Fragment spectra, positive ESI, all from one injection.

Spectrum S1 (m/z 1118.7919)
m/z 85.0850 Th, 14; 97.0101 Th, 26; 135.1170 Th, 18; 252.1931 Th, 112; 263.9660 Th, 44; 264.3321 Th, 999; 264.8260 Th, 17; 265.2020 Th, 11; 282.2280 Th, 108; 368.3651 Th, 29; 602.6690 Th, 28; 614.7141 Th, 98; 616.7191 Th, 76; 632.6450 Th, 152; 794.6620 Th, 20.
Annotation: Ion formula probably C60H112NO17+. Another ion of the same compound would help confirm this. Some main peaks are unassigned, so the spectrum may be mixed. tR 1918 s.

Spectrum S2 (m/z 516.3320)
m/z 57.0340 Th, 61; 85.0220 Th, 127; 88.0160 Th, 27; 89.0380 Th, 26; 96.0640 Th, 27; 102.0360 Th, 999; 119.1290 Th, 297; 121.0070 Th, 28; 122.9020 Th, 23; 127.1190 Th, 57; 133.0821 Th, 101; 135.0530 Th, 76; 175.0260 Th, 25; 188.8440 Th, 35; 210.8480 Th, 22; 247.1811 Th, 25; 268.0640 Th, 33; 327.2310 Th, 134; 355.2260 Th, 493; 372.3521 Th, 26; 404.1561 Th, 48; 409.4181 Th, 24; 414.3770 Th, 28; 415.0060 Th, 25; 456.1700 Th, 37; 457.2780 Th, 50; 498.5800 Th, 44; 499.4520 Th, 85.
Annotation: Ion formula probably C30H46NO6+. Some main peaks are unassigned, so the spectrum may be mixed. tR 1919 s.

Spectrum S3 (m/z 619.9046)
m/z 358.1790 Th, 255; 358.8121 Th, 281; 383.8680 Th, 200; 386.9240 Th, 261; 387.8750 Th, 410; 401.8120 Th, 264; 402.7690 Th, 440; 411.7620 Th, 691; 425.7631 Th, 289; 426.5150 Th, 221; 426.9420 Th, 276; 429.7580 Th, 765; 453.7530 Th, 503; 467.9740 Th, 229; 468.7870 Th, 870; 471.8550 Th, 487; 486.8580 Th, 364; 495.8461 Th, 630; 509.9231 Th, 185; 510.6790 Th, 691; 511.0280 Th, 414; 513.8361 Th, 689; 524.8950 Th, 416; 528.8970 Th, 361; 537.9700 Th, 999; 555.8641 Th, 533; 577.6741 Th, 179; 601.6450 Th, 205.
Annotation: Likely inorganic or metal-containing ion. tR 1919 s.

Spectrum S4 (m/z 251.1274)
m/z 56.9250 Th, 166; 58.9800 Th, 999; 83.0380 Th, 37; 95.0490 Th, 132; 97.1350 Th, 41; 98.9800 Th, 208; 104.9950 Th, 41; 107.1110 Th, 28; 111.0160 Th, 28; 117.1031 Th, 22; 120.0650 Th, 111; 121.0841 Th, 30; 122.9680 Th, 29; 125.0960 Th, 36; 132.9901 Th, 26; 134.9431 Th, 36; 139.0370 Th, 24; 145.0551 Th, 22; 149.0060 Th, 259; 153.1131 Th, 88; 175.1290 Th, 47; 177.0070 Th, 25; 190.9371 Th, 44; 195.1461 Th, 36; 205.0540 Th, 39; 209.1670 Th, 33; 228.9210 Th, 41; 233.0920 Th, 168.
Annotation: No annotation. tR 1919 s.

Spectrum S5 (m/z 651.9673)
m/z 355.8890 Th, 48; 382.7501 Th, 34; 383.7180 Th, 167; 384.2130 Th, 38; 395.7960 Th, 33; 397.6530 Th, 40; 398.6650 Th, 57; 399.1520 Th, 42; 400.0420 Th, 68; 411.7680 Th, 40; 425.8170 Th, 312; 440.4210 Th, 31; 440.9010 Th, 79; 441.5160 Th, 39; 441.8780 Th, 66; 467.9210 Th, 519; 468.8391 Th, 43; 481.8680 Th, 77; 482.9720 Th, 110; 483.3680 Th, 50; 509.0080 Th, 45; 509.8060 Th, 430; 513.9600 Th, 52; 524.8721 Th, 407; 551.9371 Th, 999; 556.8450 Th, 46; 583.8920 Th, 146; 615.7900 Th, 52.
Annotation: Likely inorganic or metal-containing ion. tR 1919 s.

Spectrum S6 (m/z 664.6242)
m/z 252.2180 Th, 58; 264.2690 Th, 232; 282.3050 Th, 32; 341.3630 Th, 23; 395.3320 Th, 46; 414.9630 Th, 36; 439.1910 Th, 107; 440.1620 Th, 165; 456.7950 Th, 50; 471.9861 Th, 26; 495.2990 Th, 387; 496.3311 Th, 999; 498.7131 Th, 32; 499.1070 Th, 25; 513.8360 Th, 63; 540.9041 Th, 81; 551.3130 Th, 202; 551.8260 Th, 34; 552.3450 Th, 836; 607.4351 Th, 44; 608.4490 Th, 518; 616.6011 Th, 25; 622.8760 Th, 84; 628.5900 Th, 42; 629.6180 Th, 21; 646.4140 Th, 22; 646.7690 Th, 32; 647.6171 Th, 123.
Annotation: Ion formula probably C42H82NO4+. Some main peaks are unassigned, so the spectrum may be mixed. tR 1920 s.

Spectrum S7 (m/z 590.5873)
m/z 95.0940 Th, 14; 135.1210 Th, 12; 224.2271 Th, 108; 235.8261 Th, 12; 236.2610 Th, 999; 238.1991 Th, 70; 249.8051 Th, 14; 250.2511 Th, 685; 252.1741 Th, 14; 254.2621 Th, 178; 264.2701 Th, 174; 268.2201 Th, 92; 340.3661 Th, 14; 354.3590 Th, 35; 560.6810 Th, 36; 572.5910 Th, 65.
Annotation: Ion formula probably C39H76NO2+. tR 1922 s.

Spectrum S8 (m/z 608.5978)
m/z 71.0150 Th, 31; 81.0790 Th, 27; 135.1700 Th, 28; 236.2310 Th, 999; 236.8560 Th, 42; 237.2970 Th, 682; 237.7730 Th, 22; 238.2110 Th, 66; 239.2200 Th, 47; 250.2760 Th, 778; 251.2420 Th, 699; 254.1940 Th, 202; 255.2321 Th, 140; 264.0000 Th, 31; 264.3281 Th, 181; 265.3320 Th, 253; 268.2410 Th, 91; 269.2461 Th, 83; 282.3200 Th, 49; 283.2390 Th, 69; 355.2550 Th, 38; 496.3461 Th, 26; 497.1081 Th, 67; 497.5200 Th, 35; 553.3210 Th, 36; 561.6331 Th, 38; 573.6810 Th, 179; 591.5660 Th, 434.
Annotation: Peaks explained: 269.2461 C17H33O2+, 255.2321 C16H31O2+. Ion formula probably C39H78NO3+. Some main peaks are unassigned, so the spectrum may be mixed. tR 1923 s.

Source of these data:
Organism or sample type: Homo sapiens
MS platform: Orbitrap Eclipse
Study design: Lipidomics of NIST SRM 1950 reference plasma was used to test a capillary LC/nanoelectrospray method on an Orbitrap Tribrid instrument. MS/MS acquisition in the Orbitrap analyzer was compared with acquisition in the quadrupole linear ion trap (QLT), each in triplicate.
Method: MS/MS in quadrupole linear ion trap
Material: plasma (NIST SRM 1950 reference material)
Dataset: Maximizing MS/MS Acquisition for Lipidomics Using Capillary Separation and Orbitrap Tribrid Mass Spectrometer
